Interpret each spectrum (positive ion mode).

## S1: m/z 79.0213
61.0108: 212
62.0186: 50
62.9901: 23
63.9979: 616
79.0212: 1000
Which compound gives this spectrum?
Best structure, with high confidence: Dimethyl sulfoxide, C[S+](C)[O-] (C2H6OS, [M+H]+). It comes off at 736 s.
Peak formulas, by exact mass: m/z 61.0108 C2H5S+ loss of H2O; m/z 79.0212 C2H7OS+ precursor
Ranked candidates for C2H6OS [M+H]+: Dimethyl sulfoxide, C[S+](C)[O-] (0.90); not listed (0.10)

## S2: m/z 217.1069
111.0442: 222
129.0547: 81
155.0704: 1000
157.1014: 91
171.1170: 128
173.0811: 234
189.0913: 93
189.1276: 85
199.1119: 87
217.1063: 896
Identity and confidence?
C10H17O5+; most likely C10H16O5 as [M+H]+. No structure assigned. It comes off at 736 s.
Peak formulas, by exact mass: m/z 111.0442 C6H7O2+; m/z 129.0547 C6H9O3+ loss of C4H8O2; m/z 155.0704 C8H11O3+ loss of C2H6O2; m/z 173.0811 C8H13O4+ loss of C2H4O; m/z 217.1063 C10H17O5+ precursor
Ranked candidates: Lactone G (AA-DEG), O=C1CCCCC(=O)OCCOCCO1 as [M+H]+ (0.30); bis(2-hydroxyethyl) hexanedioate, O=C(CCCCC(=O)OCCO)OCCO as [M+H-H2O]+ (0.06); not listed (0.64)

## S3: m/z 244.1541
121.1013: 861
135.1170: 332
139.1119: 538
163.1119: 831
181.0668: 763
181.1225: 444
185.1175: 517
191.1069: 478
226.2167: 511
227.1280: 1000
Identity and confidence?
[M+NH4]+ of C12H18O4; best candidate, uncertain: 2-[2-(2-phenoxyethoxy)ethoxy]ethanol, OCCOCCOCCOc1ccccc1. Likely class: Phenol ethers. A better scan would help confirm this. It comes off at 738 s.
Peak formulas, by exact mass: m/z 121.1013 C9H13+; m/z 135.1170 C10H15+; m/z 139.1119 C9H15O+; m/z 163.1119 C11H15O+ loss of CH7NO3; m/z 181.1225 C11H17O2+ loss of CH5NO2; m/z 185.1175 C10H17O3+ loss of C2H5NO; m/z 191.1069 C12H15O2+ loss of 2 H2O + NH3; m/z 227.1280 C12H19O4+ loss of NH3
Ranked candidates for C12H18O4 [M+NH4]+: 2-[2-(2-phenoxyethoxy)ethoxy]ethanol, OCCOCCOCCOc1ccccc1 (0.68); not listed (0.32)

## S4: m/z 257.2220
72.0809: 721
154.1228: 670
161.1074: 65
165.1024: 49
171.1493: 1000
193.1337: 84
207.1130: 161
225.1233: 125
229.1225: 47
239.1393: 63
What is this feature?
Small ions: 72.0809 C4H10N+. Candidate ion formulas, none certain: C14H29N2O2+, score 0.27. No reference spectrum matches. It comes off at 738 s.

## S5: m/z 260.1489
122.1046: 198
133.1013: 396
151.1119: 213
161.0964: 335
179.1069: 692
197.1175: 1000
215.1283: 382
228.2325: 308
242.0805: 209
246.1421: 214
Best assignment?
Tentative composition C12H22NO5+. It comes off at 739 s.
Peak formulas, by exact mass: m/z 133.1013 C10H13+; m/z 151.1119 C10H15O+; m/z 161.0964 C11H13O+ loss of CH9NO4; m/z 179.1069 C11H15O2+ loss of CH7NO3; m/z 197.1175 C11H17O3+ loss of CH5NO2; m/z 215.1283 C11H19O4+ loss of CH3NO

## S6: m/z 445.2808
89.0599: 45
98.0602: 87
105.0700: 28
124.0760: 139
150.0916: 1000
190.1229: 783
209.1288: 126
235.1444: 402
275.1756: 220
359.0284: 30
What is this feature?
Small ions: 150.0916 C9H12NO+, 124.0760 C7H10NO+, 98.0602 C5H8NO+. Candidate ion formulas, none certain: C24H37N4O4+, score 0.28. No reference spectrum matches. It comes off at 741 s.

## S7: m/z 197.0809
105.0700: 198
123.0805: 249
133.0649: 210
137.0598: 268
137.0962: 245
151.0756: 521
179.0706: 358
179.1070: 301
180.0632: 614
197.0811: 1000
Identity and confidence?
C10H13O4+; most likely C10H12O4 as [M+H]+. No structure assigned. It comes off at 742 s.
Peak formulas, by exact mass: m/z 105.0700 C8H9+ loss of C2H4O4; m/z 123.0805 C8H11O+ loss of C2H2O3; m/z 133.0649 C9H9O+ loss of CH2O2 + H2O; m/z 137.0598 C8H9O2+ loss of C2H4O2; m/z 151.0756 C9H11O2+ loss of CH2O2; m/z 179.0706 C10H11O3+ loss of H2O; m/z 197.0811 C10H13O4+ precursor

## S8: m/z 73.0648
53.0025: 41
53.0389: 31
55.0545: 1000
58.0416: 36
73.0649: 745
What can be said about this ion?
C4H9O+; most likely C4H8O as [M+H]+. No structure assigned. It comes off at 742 s.
Peak formulas, by exact mass: m/z 55.0545 C4H7+ loss of H2O; m/z 73.0649 C4H9O+ precursor
Ranked candidates for C4H8O [M+H]+: Butanone, CCC(C)=O (0.47); 2-methylpropanal, CC(C)C=O (0.11); not listed (0.42)

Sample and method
Acquired on: Q Exactive HF
Material: river surface water
Extract: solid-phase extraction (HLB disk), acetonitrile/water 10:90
Setting: river, Luxembourg monitoring
Method: LC-HRMS Q Exactive HF, positive mode
Dataset: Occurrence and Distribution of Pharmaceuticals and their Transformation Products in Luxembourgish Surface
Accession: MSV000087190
